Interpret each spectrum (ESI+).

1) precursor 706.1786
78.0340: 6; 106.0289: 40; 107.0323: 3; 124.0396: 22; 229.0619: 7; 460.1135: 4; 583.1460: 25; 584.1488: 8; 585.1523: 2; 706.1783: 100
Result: Best ion formula, uncertain: C36H28N5O11+. RT 222 s.
Chance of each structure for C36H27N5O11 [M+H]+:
O=C(OCC1OC(OC(=O)c2cccnc2)C(OC(=O)c2cccnc2)C(OC(=O)c2cccnc2)C1OC(=O)c1cccnc1)c1cccnc1 (in silico), p=9%
O=C(OC1C(O)C(OC(=O)c2cccnc2)C(OC(=O)c2cccnc2)C(OC(=O)c2cccnc2)C1OC(=O)c1cccnc1)c1cccnc1, p=8%
O=CC(OC(=O)c1cccnc1)C(OC(=O)c1cccnc1)C(OC(=O)c1cccnc1)C(COC(=O)c1cccnc1)OC(=O)c1cccnc1, p=6%
none of these, p=77%
Annotated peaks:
706.1783 = C36H28N5O11+ precursor
583.1460 = C30H23N4O9+
460.1135 = C24H18N3O7+
229.0619 = C12H9N2O3+
124.0396 = C6H6NO2+
106.0289 = C6H4NO+
78.0340 = C5H4N+

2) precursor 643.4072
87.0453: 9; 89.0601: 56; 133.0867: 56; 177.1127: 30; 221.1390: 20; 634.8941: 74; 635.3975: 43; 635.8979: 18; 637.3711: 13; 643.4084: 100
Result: Best ion formula, uncertain: C34H59O11+. A better scan would help confirm this. RT 218 s.

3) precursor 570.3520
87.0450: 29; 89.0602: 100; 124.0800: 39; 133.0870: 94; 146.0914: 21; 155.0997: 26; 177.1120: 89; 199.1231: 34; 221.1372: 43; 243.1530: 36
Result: Small ions: 89.0602 C4H9O2+. Commonly read as 89.0602 (polyethylene glycol unit), though other structures fit. RT 233 s.

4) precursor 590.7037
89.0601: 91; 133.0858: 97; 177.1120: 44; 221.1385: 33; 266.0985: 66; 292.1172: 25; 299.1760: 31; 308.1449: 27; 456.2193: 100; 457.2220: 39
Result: Small ions: 133.0858 C6H13O3+, 89.0601 C4H9O2+. Commonly read as 133.0858 (polyethylene glycol unit), 89.0601 (polyethylene glycol unit), though other structures fit. RT 233 s.

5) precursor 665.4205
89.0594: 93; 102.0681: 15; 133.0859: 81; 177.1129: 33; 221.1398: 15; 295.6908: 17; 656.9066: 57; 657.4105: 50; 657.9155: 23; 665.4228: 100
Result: Best ion formula, uncertain: C32H61N2O12+. This ion alone may not settle the call. RT 220 s.
Annotated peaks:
665.4228 = C32H61N2O12+ precursor
177.1129 = C8H17O4+
133.0859 = C6H13O3+
89.0594 = C4H9O2+

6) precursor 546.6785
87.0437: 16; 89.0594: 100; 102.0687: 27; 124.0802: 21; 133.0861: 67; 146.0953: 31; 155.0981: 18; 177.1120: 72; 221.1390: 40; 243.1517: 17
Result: Small ions: 133.0861 C6H13O3+, 89.0594 C4H9O2+, 87.0437 C4H7O2+. Commonly read as 133.0861 (polyethylene glycol unit), 89.0594 (polyethylene glycol unit), though other structures fit. RT 230 s.

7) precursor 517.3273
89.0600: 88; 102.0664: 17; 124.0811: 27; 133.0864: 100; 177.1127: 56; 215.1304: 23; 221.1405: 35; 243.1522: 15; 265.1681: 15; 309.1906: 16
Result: Small ions: 133.0864 C6H13O3+, 102.0664 C3H8N3O+, 89.0600 C4H9O2+. Commonly read as 133.0864 (polyethylene glycol unit), 89.0600 (polyethylene glycol unit), though other structures fit. RT 227 s.

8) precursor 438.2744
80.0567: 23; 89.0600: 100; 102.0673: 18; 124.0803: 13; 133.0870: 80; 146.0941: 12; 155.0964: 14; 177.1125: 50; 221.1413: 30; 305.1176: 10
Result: Small ions: 89.0600 C4H9O2+. Commonly read as 89.0600 (polyethylene glycol unit), though other structures fit. RT 220 s.

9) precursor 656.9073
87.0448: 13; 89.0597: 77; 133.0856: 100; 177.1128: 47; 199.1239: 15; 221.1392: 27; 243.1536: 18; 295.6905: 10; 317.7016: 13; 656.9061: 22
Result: Small ions: 133.0856 C6H13O3+, 89.0597 C4H9O2+. Commonly read as 133.0856 (polyethylene glycol unit), 89.0597 (polyethylene glycol unit), though other structures fit. RT 219 s.

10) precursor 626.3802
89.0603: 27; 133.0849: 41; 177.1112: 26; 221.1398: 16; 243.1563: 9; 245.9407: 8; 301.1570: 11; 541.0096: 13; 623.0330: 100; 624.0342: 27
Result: Small ions: 89.0603 C4H9O2+. Commonly read as 89.0603 (polyethylene glycol unit), though other structures fit. RT 219 s.

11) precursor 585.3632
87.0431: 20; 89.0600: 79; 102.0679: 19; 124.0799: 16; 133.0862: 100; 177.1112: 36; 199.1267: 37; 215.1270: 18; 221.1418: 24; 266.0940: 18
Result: Small ions: 133.0862 C6H13O3+, 89.0600 C4H9O2+. Commonly read as 133.0862 (polyethylene glycol unit), 89.0600 (polyethylene glycol unit), though other structures fit. RT 233 s.

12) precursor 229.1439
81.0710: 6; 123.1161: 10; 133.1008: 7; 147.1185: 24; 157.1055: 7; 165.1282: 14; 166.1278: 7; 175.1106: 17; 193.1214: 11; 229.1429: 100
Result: Composition C12H21O4+; not identified further. RT 228 s.

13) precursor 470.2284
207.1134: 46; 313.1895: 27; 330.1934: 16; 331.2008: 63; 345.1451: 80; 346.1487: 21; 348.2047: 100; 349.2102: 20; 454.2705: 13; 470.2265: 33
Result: Best ion formula, uncertain: C25H32N3O6+. This ion alone may not settle the call. RT 226 s.
Annotated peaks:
470.2265 = C25H32N3O6+ precursor
348.2047 = C19H28N2O4+•
345.1451 = C18H21N2O5+
330.1934 = C19H26N2O3+•
313.1895 = C16H27NO5+•
207.1134 = C11H15N2O2+

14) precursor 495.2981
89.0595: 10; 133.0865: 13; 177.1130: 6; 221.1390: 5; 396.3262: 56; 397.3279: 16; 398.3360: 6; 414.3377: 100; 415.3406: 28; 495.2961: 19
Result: Small ions: 133.0865 C6H13O3+, 89.0595 C4H9O2+. RT 224 s.

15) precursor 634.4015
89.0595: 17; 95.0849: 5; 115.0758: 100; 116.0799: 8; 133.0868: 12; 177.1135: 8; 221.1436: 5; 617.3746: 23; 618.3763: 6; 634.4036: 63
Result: Composition C28H60NO14+; not identified further. A better scan would help confirm this. RT 226 s.
Annotated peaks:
634.4036 = C28H60NO14+ precursor
617.3746 = C28H57O14+ (loss of NH3)
133.0868 = C6H13O3+
115.0758 = C6H11O2+
95.0849 = C7H11+
89.0595 = C4H9O2+

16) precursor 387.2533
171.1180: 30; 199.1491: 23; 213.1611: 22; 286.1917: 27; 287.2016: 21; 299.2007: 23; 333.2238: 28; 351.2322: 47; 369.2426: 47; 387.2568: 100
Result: Mass differences fit H2O to 369.2426, 2 H2O to 351.2322. RT 232 s.

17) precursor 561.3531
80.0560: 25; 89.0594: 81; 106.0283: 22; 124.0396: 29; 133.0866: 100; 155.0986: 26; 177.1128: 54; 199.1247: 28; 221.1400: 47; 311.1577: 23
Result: Small ions: 133.0866 C6H13O3+, 124.0396 C6H6NO2+, 89.0594 C4H9O2+. Commonly read as 133.0866 (polyethylene glycol unit), 89.0594 (polyethylene glycol unit), though other structures fit. RT 232 s.

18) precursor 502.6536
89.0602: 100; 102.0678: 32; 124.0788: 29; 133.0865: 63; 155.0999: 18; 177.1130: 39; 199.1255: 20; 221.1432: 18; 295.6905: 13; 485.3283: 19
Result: Small ions: 133.0865 C6H13O3+, 89.0602 C4H9O2+. Commonly read as 133.0865 (polyethylene glycol unit), 89.0602 (polyethylene glycol unit), though other structures fit. RT 227 s.

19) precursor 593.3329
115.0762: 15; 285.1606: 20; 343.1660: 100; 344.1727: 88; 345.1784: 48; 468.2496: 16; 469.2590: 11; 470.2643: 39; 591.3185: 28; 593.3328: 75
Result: Likely formula C33H44N4O6 ([M+H]+, ion C33H45N4O6+). Likely class: Tetrapyrroles and derivatives. RT 222 s.
Chance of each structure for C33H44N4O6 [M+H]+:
CCC1=C(C)C(=O)NC1CC1=NC(=Cc2[nH]c(CC3NC(=O)C(CC)C3C)c(C)c2CCC(=O)O)C(CCC(=O)O)=C1C (in silico), p=12%
CCC=C(C)C(Cc1[nH]c(C=C2N=C(CC3NC(=O)C(C)=C3CC)C(C)=C2CCC(=O)O)c(CCC(=O)O)c1C)NC=O, p=4%
none of these, p=84%
Annotated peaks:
593.3328 = C33H45N4O6+ precursor
470.2643 = C26H36N3O5+
469.2590 = C28H37O6+
468.2496 = C26H34N3O5+
345.1784 = C14H25N4O6+
344.1727 = C19H24N2O4+•
343.1660 = C19H23N2O4+
285.1606 = C17H21N2O2+
115.0762 = C6H11O2+

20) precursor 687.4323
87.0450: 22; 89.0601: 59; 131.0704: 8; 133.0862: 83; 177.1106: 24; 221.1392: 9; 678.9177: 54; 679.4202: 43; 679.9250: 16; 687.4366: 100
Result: Small ions: 133.0862 C6H13O3+, 131.0704 C6H11O3+, 89.0601 C4H9O2+. Commonly read as 133.0862 (polyethylene glycol unit), 89.0601 (polyethylene glycol unit), though other structures fit. RT 221 s.

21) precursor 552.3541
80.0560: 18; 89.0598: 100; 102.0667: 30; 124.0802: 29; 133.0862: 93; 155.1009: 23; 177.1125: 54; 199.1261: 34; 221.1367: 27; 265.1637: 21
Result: Best ion formula, uncertain: C30H50NO8+. RT 230 s.

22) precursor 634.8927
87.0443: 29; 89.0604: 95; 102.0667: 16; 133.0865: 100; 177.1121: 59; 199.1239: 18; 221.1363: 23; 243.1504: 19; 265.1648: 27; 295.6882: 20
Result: Small ions: 133.0865 C6H13O3+, 102.0667 C3H8N3O+, 87.0443 C4H7O2+. Commonly read as 133.0865 (polyethylene glycol unit), though other structures fit. RT 219 s.

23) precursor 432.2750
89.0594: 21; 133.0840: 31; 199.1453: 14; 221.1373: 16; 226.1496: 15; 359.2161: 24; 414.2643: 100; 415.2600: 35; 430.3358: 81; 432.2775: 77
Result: Best ion formula, uncertain: C25H38NO5+. RT 233 s.

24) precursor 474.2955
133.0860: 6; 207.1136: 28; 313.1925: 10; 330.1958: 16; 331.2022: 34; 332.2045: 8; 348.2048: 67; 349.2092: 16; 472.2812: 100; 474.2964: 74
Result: Small ions: 133.0860 C6H13O3+. RT 222 s.

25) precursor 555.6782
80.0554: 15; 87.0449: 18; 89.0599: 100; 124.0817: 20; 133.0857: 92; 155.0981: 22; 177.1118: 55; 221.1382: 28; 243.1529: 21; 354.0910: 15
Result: Small ions: 133.0857 C6H13O3+, 89.0599 C4H9O2+. Commonly read as 133.0857 (polyethylene glycol unit), 89.0599 (polyethylene glycol unit), though other structures fit. RT 231 s.

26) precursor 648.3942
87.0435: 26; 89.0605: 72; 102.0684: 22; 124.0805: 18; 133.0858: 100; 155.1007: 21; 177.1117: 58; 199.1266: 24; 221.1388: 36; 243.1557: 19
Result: Best ion formula, uncertain: C32H58NO12+. A better scan would help confirm this. RT 220 s.
Annotated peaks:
221.1388 = C10H21O5+
177.1117 = C8H17O4+
133.0858 = C6H13O3+
89.0605 = C4H9O2+
87.0435 = C4H7O2+

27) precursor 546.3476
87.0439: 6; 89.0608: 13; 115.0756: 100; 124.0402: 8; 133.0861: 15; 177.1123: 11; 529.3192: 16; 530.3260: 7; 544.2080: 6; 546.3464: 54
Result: Best ion formula, uncertain: C24H52NO12+. RT 220 s.
Annotated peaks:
546.3464 = C24H52NO12+ precursor
177.1123 = C8H17O4+
133.0861 = C6H13O3+
124.0402 = C6H6NO2+
115.0756 = C6H11O2+
89.0608 = C4H9O2+
87.0439 = C4H7O2+

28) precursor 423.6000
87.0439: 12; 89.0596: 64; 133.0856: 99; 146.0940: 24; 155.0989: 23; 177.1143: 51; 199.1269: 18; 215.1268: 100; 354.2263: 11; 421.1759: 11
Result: Small ions: 133.0856 C6H13O3+, 89.0596 C4H9O2+, 87.0439 C4H7O2+. Commonly read as 133.0856 (polyethylene glycol unit), 89.0596 (polyethylene glycol unit), though other structures fit. RT 218 s.

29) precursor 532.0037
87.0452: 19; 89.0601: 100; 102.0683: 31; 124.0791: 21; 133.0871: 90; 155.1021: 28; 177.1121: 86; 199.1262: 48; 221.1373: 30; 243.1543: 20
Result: Small ions: 89.0601 C4H9O2+. Commonly read as 89.0601 (polyethylene glycol unit), though other structures fit. RT 229 s.

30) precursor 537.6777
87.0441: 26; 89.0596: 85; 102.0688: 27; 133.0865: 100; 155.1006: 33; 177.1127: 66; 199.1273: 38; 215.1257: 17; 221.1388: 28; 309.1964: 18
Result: Small ions: 133.0865 C6H13O3+, 89.0596 C4H9O2+, 87.0441 C4H7O2+. Commonly read as 133.0865 (polyethylene glycol unit), 89.0596 (polyethylene glycol unit), though other structures fit. RT 229 s.

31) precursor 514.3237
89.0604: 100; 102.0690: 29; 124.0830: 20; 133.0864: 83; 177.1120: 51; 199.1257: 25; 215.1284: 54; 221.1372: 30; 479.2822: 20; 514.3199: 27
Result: Likely formula C23H44O11 ([M+NH4]+, ion C23H48NO11+). RT 226 s.
Chance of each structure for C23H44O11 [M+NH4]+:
O=C(O)CCCCCCCC(=O)OCCOCCOCCOCCOCCOCCOCCO (in silico), p=18%
none of these, p=82%
Annotated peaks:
514.3199 = C23H48NO11+ precursor
215.1284 = C11H19O4+
177.1120 = C8H17O4+
133.0864 = C6H13O3+
89.0604 = C4H9O2+

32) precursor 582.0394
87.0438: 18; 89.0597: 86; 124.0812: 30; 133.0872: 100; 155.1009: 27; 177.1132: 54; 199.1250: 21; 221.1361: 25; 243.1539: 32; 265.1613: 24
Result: Small ions: 89.0597 C4H9O2+, 87.0438 C4H7O2+. Commonly read as 89.0597 (polyethylene glycol unit), though other structures fit. RT 232 s.

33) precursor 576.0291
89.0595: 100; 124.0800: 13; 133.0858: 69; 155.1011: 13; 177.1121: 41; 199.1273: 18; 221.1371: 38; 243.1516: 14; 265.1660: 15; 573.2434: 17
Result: Small ions: 133.0858 C6H13O3+, 89.0595 C4H9O2+. Commonly read as 133.0858 (polyethylene glycol unit), 89.0595 (polyethylene glycol unit), though other structures fit. RT 232 s.

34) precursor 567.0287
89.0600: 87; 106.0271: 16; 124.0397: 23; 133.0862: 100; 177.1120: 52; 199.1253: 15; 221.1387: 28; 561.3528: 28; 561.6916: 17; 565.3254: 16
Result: Small ions: 133.0862 C6H13O3+, 124.0397 C6H6NO2+, 89.0600 C4H9O2+. Commonly read as 133.0862 (polyethylene glycol unit), 89.0600 (polyethylene glycol unit), though other structures fit. RT 231 s.

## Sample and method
Source: Homo sapiens
Acquired on: maXis impact HD
Extract: 90% ethanol-water
Method: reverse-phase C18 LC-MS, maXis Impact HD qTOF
Material: stool (fecal swab)
Study: American Gut Phase 1 - Metabolomics
